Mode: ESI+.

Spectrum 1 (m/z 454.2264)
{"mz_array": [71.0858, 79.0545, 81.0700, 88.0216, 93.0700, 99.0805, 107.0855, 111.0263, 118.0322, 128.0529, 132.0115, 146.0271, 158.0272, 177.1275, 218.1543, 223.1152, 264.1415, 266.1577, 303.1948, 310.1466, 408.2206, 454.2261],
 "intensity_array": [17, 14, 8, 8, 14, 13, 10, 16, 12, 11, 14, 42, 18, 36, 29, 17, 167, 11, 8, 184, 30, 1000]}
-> Neutral losses: CH2O2 to 408.2206. Ranked ion formulas (unconfirmed): C23H36NO6S+ (score 0.68, explains 100%). If right, neutral C23H35NO6S, [M+H]+. Under C23H36NO6S+: fragment formulas: 408.2206 C22H34NO4S+, 310.1466 C16H24NO3S+, 303.1948 C19H27O3+, 266.1577 C15H24NOS+, 264.1415 C15H22NOS+, 223.1152 C13H19OS+, 218.1543 C14H20NO+, 177.1275 C12H17O+, 158.0272 C6H8NO2S+, 146.0271 C5H8NO2S+, 132.0115 C4H6NO2S+, 128.0529 C6H10NS+, 118.0322 C4H8NOS+, 111.0263 C6H7S+, 107.0855 C8H11+, 99.0805 C6H11O+, 93.0700 C7H9+, 88.0216 C3H6NS+, 81.0700 C6H9+, 79.0545 C6H7+, 71.0858 C5H11+. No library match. It comes off at 4.0 min.

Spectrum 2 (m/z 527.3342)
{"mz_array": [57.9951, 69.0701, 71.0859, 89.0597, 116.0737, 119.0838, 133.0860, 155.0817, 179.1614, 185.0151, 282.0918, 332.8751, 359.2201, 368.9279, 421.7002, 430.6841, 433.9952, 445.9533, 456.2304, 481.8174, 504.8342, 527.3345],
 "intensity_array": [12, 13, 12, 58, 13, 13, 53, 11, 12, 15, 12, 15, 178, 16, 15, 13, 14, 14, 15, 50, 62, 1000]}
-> Ion formula probably C30H48NaO6+. (p = 0.77). It comes off at 5.6 min.
Fragment ions: 69.0701 C5H9+ | 71.0859 C5H11+ | 527.3345 C30H48NaO6+ precursor

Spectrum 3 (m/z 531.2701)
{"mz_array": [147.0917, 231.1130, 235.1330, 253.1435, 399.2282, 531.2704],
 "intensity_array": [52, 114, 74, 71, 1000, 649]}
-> Ion formula probably C28H39N2O8+. (p = 0.50). It comes off at 3.6 min.
Fragment ions: 147.0917 C9H11N2+ | 231.1130 C13H15N2O2+ | 235.1330 C14H19O3+ | 253.1435 C14H21O4+ | 399.2282 C23H31N2O4+ | 531.2704 C28H39N2O8+ precursor

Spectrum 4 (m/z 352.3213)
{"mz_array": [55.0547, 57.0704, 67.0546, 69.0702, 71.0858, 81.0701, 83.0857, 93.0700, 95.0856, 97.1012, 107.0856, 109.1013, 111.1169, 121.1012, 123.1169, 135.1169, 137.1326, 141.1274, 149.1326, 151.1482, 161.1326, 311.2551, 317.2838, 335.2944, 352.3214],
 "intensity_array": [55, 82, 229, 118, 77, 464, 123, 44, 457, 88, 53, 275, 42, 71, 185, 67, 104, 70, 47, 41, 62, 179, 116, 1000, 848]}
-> A weak lead: FA 22:3, C22H38O2, [M+NH4]+. (p = 0.54). It comes off at 5.6 min.
Fragment ions: 55.0547 C4H7+ | 57.0704 C4H9+ | 67.0546 C5H7+ | 69.0702 C5H9+ | 71.0858 C5H11+ | 81.0701 C6H9+ | 83.0857 C6H11+ | 93.0700 C7H9+ | 95.0856 C7H11+ | 97.1012 C7H13+ | 107.0856 C8H11+ | 109.1013 C8H13+ | 111.1169 C8H15+ | 121.1012 C9H13+ | 123.1169 C9H15+ | 135.1169 C10H15+ | 137.1326 C10H17+ | 141.1274 C9H17O+ | 149.1326 C11H17+ | 151.1482 C11H19+ | 161.1326 C12H17+ | 317.2838 C22H37O+ (H2O + NH3 lost) | 335.2944 C22H39O2+ (NH3 lost) | 352.3214 C22H42NO2+ precursor

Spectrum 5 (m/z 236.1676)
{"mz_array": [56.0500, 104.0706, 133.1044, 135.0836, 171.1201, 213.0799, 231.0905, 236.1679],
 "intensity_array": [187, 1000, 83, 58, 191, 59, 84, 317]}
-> Ranked ion formulas (unconfirmed): C11H26NO2S+ (score 0.78, explains 74%). If right, neutral C11H25NO2S, [M+H]+. Under C11H26NO2S+: assigned ions: 171.1201 C10H19S+, 135.0836 C6H15OS+, 133.1044 C7H17S+, 104.0706 C4H10NO2+, 56.0500 C3H6N+. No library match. It comes off at 3.0 min.

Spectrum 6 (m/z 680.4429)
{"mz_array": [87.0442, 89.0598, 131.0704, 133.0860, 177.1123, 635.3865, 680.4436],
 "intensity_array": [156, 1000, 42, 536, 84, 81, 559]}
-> Likely formula C30H62O15 ([M+NH4]+, ion C30H66NO15+). Class: Organooxygen compounds. (p = 0.87). It comes off at 2.5 min.
Candidates for C30H62O15 [M+NH4]+, with the chance of each: CCOCCOCCOCCOCCOCCOCCOCCOCCOCCOCCOCCOCCOCCOCCO (0.43) | OCCOCCOCCOCCOCCOCCOCCCCOCCOCCOCCOCCOCCOCCOCCO (0.17) | something else (0.40)
Fragment ions: 87.0442 C4H7O2+ | 89.0598 C4H9O2+ | 131.0704 C6H11O3+ | 133.0860 C6H13O3+ | 177.1123 C8H17O4+ | 635.3865 C28H59O15+ (C2H7N lost) | 680.4436 C30H66NO15+ precursor

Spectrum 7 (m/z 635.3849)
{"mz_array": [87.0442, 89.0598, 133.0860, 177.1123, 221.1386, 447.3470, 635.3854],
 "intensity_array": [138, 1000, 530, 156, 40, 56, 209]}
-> Likely HO-PEG14-OH, OCCOCCOCCOCCOCCOCCOCCOCCOCCOCCOCCOCCOCCOCCO (C28H58O15, [M+H]+). Class: Organooxygen compounds. (p = 0.83). It comes off at 2.5 min.
Candidates for C28H58O15 [M+H]+, with the chance of each: HO-PEG14-OH, OCCOCCOCCOCCOCCOCCOCCOCCOCCOCCOCCOCCOCCOCCO (0.83) | something else (0.17)
Fragment ions: 87.0442 C4H7O2+ | 89.0598 C4H9O2+ | 133.0860 C6H13O3+ | 177.1123 C8H17O4+ | 221.1386 C10H21O5+ | 635.3854 C28H59O15+ precursor

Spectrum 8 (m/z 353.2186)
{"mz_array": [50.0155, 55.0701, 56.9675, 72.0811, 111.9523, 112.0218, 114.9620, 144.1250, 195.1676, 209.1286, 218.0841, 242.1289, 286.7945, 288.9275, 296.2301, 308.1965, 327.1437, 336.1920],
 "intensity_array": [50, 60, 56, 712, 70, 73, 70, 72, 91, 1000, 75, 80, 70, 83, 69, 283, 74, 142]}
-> Neutral losses: NH3 to 336.1920, CH3NO to 308.1965. Ranked ion formulas (unconfirmed): C17H29N4O4+ (score 0.85, explains 55%). If right, neutral C17H28N4O4, [M+H]+. Under C17H29N4O4+: fragments: 336.1920 C17H26N3O4+, 308.1965 C16H26N3O3+, 242.1289 C14H16N3O+, 209.1286 C11H17N2O2+, 72.0811 C4H10N+. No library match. It comes off at 3.6 min.

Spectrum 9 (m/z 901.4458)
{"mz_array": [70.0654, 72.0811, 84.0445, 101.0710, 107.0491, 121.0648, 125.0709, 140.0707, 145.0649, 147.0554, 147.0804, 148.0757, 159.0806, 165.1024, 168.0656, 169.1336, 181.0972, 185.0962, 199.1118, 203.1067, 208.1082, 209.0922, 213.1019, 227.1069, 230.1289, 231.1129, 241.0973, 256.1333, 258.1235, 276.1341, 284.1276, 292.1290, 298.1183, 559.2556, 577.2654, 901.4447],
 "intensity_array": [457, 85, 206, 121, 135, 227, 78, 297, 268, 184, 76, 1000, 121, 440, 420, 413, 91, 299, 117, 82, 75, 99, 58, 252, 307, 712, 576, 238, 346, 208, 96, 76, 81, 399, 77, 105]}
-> Fragments with one fitting formula: 169.1336 C9H17N2O+, 168.0656 C8H10NO3+, 165.1024 C9H13N2O+, 140.0707 C7H10NO2+, 121.0648 C8H9O+, 107.0491 C7H7O+, 101.0710 C4H9N2O+, 84.0445 C4H6NO+, 72.0811 C4H10N+, 70.0654 C4H8N+. Commonly read as 84.0445 (glutamate or glutamine fragment), 70.0654 (proline immonium), though other structures fit. No confident formula. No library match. It comes off at 3.7 min.

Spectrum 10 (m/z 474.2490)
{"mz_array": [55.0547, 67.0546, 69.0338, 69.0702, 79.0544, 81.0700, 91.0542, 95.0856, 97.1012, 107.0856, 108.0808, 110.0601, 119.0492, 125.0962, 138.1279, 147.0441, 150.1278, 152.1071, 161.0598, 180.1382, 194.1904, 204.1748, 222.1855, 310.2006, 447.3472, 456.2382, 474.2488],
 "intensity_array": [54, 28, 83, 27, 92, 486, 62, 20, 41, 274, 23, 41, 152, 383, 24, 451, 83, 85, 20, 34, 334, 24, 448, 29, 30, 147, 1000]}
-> Likely formula C26H35NO7 ([M+H]+, ion C26H36NO7+). (p = 0.74). It comes off at 4.7 min.
Fragment ions: 55.0547 C4H7+ | 67.0546 C5H7+ | 69.0338 C4H5O+ | 69.0702 C5H9+ | 79.0544 C6H7+ | 81.0700 C6H9+ | 91.0542 C7H7+ | 95.0856 C7H11+ | 97.1012 C7H13+ | 107.0856 C8H11+ | 108.0808 C7H10N+ | 110.0601 C6H8NO+ | 119.0492 C8H7O+ | 125.0962 C8H13O+ | 138.1279 C9H16N+ | 147.0441 C9H7O2+ | 150.1278 C10H16N+ | 152.1071 C9H14NO+ | 161.0598 C10H9O2+ | 180.1382 C11H18NO+ | 194.1904 C13H24N+ | 204.1748 C14H22N+ | 222.1855 C14H24NO+ | 310.2006 C17H28NO4+ | 456.2382 C26H34NO6+ (H2O lost) | 474.2488 C26H36NO7+ precursor

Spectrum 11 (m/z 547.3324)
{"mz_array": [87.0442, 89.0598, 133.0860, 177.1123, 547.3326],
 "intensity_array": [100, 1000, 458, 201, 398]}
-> Likely dodecaethylene glycol, OCCOCCOCCOCCOCCOCCOCCOCCOCCOCCOCCOCCO (C24H50O13, [M+H]+). Class: Organooxygen compounds. (p = 0.82). It comes off at 2.4 min.
Candidates for C24H50O13 [M+H]+, with the chance of each: dodecaethylene glycol, OCCOCCOCCOCCOCCOCCOCCOCCOCCOCCOCCOCCO (0.82) | something else (0.18)
Fragment ions: 87.0442 C4H7O2+ | 89.0598 C4H9O2+ | 133.0860 C6H13O3+ | 177.1123 C8H17O4+ | 547.3326 C24H51O13+ precursor

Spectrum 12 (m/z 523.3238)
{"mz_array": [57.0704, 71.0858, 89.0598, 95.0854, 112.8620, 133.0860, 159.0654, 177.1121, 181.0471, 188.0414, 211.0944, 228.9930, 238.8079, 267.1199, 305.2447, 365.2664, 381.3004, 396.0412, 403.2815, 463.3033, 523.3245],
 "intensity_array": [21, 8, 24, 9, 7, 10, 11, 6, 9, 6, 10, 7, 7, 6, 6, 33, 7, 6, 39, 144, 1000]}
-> Likely formula C27H48O8 ([M+Na]+, ion C27H48NaO8+). (p = 0.94). It comes off at 5.8 min.
Candidates for C27H48O8 [M+Na]+, with the chance of each: 2,3-diacetyloxypropyl 12-acetyloxyoctadecanoate, CCCCCCC(CCCCCCCCCCC(=O)OCC(COC(C)=O)OC(C)=O)OC(C)=O (0.30) | 1,3-diacetyloxypropan-2-yl 12-acetyloxyoctadecanoate, CCCCCCC(CCCCCCCCCCC(=O)OC(COC(C)=O)COC(C)=O)OC(C)=O (0.13) | CCCCCCCC(CCCCCCCCCC(=O)OCC(COC(C)=O)OC(C)=O)OC(C)=O (0.10) | 2,3-diacetyloxypropyl 10-acetyloxyoctadecanoate, CCCCCCCCC(CCCCCCCCC(=O)OCC(COC(C)=O)OC(C)=O)OC(C)=O (0.05) | 2,3-diacetyloxypropyl 3-acetyloxyoctadecanoate, CCCCCCCCCCCCCCCC(CC(=O)OCC(COC(C)=O)OC(C)=O)OC(C)=O (0.04) | something else (0.38)
Fragment ions: 57.0704 C4H9+ | 71.0858 C5H11+ | 95.0854 C7H11+ | 159.0654 C7H11O4+ | 181.0471 C7H10NaO4+ | 211.0944 C9H16NaO4+ | 267.1199 C12H20NaO5+ | 305.2447 C18H34NaO2+ | 365.2664 C20H38NaO4+ | 381.3004 C23H41O4+ | 403.2815 C23H40NaO4+ | 463.3033 C25H44NaO6+ (C2H4O2 lost) | 523.3245 C27H48NaO8+ precursor

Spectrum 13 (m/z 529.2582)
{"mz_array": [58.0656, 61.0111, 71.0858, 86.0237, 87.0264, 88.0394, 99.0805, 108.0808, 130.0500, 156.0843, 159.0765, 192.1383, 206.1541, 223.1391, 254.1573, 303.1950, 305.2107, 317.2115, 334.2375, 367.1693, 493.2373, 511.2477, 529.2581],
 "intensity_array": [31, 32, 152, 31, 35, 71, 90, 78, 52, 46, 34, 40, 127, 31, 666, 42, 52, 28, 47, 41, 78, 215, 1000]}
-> Neutral losses: H2O to 511.2477, 2 H2O to 493.2373. Fragments with one fitting formula: 159.0765 C6H11N2O3+, 130.0500 C5H8NO3+, 108.0808 C7H10N+, 99.0805 C6H11O+, 88.0394 C3H6NO2+, 71.0858 C5H11+. Ranked ion formulas (unconfirmed): C25H41N2O8S+ (score 0.50, explains 100%). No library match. It comes off at 4.2 min.

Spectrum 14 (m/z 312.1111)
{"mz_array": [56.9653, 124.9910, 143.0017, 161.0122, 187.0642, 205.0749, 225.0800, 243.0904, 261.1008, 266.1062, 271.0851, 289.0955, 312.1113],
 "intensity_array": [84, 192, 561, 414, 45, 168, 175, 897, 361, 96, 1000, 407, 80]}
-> Likely metal adduct ion. (p = 0.71). It comes off at 3.0 min.

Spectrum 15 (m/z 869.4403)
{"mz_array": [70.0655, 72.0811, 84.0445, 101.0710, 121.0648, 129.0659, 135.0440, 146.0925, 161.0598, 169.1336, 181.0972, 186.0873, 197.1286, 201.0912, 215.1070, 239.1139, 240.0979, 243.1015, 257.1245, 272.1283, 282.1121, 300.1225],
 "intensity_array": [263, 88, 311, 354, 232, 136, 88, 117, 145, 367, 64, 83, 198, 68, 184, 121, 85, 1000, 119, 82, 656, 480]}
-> Fragments with one fitting formula: 169.1336 C9H17N2O+, 146.0925 C5H12N3O2+, 129.0659 C5H9N2O2+, 121.0648 C8H9O+, 101.0710 C4H9N2O+, 84.0445 C4H6NO+, 72.0811 C4H10N+, 70.0655 C4H8N+. Commonly read as 84.0445 (glutamate or glutamine fragment), 70.0655 (proline immonium), though other structures fit. No confident formula. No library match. It comes off at 3.4 min.

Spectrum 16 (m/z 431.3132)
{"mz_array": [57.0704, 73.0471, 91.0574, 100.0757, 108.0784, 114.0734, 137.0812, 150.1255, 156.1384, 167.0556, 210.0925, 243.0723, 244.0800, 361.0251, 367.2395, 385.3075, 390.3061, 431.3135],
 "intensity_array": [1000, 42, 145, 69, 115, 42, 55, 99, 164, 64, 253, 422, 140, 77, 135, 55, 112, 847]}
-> Fragments with one fitting formula: 156.1384 C9H18NO+, 100.0757 C5H10NO+, 57.0704 C4H9+. No confident formula. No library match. It comes off at 5.7 min.

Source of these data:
Source: Methylobacter tundripaludum
Instrument: Q-Exactive
Study design: Non-targeted MS/MS screening of natural products from the methanotroph Methylobacter tundripaludum. Wild type, a knockout mutant and 15N-labelled cultures were analysed, along with chromatographic fractions for structure elucidation.
Preparation in this study: Q-Exactive LC-MS/MS with collision energy 15 or stepped; HPLC fractions of extract re-analysed.
Method: stepped collision energy
Study: Methylobacter Natural Product Discovery
